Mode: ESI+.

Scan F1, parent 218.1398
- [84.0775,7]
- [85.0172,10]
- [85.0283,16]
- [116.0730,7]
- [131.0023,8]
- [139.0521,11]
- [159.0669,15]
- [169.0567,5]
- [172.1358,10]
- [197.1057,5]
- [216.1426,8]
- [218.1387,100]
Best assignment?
Tentative composition C10H20NO4+. Elutes at 31 s.

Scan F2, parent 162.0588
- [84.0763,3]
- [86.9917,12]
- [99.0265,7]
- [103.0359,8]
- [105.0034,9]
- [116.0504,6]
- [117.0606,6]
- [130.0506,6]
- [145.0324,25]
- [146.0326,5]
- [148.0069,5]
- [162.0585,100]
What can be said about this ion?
The ion is C6H12NO2S+. A better scan would help confirm this. Elutes at 33 s.

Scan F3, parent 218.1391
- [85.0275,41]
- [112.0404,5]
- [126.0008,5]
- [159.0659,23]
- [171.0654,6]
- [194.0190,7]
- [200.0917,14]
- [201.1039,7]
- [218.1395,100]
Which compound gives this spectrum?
The ion is C10H20NO4+. Elutes at 35 s.

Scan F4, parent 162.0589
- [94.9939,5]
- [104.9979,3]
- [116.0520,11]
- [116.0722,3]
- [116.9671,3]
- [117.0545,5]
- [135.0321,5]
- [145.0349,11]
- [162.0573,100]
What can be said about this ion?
Tentative composition C6H12NO2S+. Elutes at 36 s.

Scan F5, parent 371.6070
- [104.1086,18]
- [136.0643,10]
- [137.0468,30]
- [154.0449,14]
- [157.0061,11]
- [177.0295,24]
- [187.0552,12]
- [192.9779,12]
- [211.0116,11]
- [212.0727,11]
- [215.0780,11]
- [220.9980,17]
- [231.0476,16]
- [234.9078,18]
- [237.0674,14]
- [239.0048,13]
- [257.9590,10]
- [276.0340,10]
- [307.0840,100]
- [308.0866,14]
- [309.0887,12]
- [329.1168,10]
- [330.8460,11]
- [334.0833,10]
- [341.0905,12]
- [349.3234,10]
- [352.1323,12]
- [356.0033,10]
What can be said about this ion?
Not annotated. Elutes at 36 s.

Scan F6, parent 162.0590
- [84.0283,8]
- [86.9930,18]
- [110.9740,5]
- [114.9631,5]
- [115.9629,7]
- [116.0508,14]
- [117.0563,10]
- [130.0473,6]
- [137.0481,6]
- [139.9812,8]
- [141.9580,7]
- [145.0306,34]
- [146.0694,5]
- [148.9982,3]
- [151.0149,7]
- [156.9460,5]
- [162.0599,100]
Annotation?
The ion is C6H12NO2S+. A better scan would help confirm this. Elutes at 37 s.

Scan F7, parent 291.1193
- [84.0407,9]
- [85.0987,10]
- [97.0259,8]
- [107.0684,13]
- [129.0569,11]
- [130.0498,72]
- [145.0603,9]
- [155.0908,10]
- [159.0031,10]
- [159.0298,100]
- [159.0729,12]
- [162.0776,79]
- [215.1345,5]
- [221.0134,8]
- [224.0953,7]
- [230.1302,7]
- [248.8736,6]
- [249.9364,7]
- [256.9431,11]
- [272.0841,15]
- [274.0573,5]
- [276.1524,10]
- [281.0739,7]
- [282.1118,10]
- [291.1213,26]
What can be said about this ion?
Fragments with one fitting formula: 162.0776 C7H8N5+, 145.0603 C5H9N2O3+, 130.0498 C5H8NO3+. Elutes at 37 s.

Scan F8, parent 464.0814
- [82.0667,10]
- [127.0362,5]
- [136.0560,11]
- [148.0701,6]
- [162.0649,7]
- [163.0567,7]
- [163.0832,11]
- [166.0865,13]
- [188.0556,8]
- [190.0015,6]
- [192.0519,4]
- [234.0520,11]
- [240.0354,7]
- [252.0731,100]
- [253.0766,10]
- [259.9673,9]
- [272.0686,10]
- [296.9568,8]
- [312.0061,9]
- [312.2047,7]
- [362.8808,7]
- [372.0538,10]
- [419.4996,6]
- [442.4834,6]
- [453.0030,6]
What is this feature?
[M+H]+ of C14H18N5O11P, probably N(6)-(1,2-dicarboxyethyl)-AMP, O=C(O)CC(Nc1ncnc2c1ncn2C1OC(COP(=O)(O)O)C(O)C1O)C(=O)O. Estimated probability 0.79. Elutes at 46 s.
Candidates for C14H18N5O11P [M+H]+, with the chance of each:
N(6)-(1,2-dicarboxyethyl)-AMP, O=C(O)CC(Nc1ncnc2c1ncn2C1OC(COP(=O)(O)O)C(O)C1O)C(=O)O (79%)
none of these (21%)

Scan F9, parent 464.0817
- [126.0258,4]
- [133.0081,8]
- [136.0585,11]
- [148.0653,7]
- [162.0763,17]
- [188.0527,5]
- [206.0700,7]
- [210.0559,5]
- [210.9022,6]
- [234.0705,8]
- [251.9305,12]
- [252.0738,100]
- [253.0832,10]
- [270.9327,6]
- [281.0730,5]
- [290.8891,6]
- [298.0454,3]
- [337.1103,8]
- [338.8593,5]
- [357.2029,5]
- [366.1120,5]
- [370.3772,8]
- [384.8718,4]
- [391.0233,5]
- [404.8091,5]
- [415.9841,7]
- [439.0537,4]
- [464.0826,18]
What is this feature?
[M+H]+ of C14H18N5O11P, probably N(6)-(1,2-dicarboxyethyl)-AMP, O=C(O)CC(Nc1ncnc2c1ncn2C1OC(COP(=O)(O)O)C(O)C1O)C(=O)O. Likely class: Purine nucleotides. Estimated probability 0.82. Elutes at 47 s.
Candidates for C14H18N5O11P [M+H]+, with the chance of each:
N(6)-(1,2-dicarboxyethyl)-AMP, O=C(O)CC(Nc1ncnc2c1ncn2C1OC(COP(=O)(O)O)C(O)C1O)C(=O)O (82%)
none of these (18%)

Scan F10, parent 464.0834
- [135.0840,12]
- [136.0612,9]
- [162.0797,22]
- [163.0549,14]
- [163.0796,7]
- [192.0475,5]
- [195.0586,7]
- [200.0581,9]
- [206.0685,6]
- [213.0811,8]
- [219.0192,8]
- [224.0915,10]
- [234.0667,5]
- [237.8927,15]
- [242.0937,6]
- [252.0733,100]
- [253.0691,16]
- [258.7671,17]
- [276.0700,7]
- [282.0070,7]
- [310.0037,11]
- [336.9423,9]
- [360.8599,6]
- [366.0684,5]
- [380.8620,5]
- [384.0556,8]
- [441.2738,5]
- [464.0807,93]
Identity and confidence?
[M+H]+ of C14H18N5O11P, probably N(6)-(1,2-dicarboxyethyl)-AMP, O=C(O)CC(Nc1ncnc2c1ncn2C1OC(COP(=O)(O)O)C(O)C1O)C(=O)O. Estimated probability 0.79. Elutes at 48 s.
Candidates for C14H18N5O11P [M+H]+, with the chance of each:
N(6)-(1,2-dicarboxyethyl)-AMP, O=C(O)CC(Nc1ncnc2c1ncn2C1OC(COP(=O)(O)O)C(O)C1O)C(=O)O (79%)
none of these (21%)

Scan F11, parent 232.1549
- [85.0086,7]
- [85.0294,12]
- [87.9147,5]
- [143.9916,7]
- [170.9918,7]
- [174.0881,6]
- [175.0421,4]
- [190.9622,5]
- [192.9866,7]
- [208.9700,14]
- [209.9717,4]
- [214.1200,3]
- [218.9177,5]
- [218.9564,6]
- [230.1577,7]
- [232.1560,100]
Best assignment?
The ion is C11H22NO4+. A better scan would help confirm this. Elutes at 56 s.

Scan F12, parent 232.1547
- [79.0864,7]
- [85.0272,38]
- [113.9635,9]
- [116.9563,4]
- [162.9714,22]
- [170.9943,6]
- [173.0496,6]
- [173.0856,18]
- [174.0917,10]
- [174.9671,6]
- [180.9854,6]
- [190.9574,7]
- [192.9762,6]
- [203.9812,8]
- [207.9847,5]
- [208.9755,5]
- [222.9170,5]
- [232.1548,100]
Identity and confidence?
The ion is C11H22NO4+. A better scan would help confirm this. Elutes at 59 s.

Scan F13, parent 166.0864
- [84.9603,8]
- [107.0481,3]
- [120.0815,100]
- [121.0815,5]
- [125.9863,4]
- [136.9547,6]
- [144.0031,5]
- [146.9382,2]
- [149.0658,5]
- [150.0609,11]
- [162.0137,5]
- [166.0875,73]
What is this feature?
C9H12NO2+; most likely C9H11NO2 as [M+H]+. No structure assigned. A better scan would help confirm this. Estimated probability 0.88. Elutes at 66 s.
Candidates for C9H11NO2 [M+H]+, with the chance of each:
Phenylalanine, NC(Cc1ccccc1)C(=O)O (31%)
none of these (69%)

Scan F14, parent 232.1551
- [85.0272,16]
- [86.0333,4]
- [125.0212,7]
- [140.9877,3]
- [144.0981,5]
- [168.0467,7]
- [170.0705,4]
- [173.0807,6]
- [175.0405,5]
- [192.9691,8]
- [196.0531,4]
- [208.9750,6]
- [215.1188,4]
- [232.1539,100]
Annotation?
The ion is C11H22NO4+. Elutes at 90 s.

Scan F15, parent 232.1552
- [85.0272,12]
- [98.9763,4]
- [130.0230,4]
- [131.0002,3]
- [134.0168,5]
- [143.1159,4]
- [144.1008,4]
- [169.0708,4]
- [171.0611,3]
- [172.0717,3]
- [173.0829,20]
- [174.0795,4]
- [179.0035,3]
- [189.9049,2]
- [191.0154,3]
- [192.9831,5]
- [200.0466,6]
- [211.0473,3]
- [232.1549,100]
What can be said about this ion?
The ion is C11H22NO4+. Elutes at 91 s.

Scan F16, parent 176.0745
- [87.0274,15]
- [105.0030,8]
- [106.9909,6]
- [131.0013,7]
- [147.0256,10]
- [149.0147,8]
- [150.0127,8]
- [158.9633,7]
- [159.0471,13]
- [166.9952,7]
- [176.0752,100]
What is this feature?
The ion is C7H14NO2S+. A better scan would help confirm this. Elutes at 93 s.

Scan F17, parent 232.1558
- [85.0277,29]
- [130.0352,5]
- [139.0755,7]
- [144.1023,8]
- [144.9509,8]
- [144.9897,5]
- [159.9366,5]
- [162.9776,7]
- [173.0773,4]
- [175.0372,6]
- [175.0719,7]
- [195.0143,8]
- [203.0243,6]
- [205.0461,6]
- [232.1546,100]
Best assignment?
The ion is C11H22NO4+. A better scan would help confirm this. Elutes at 96 s.

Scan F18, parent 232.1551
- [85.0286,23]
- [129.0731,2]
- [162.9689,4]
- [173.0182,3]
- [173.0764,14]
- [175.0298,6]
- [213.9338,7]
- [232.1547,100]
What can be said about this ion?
The ion is C11H22NO4+. Elutes at 102 s.

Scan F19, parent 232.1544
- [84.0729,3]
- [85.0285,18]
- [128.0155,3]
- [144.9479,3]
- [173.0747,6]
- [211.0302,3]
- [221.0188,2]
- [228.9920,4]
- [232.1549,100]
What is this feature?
Tentative composition C11H22NO4+. Elutes at 103 s.

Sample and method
Species: Mus musculus
Mass spectrometer: maXis
Study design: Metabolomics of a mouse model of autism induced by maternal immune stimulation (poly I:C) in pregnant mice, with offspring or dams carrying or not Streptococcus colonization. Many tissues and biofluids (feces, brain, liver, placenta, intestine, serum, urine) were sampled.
Sample metadata: material: fetal liver; treatment: saline, Streptococcus
Data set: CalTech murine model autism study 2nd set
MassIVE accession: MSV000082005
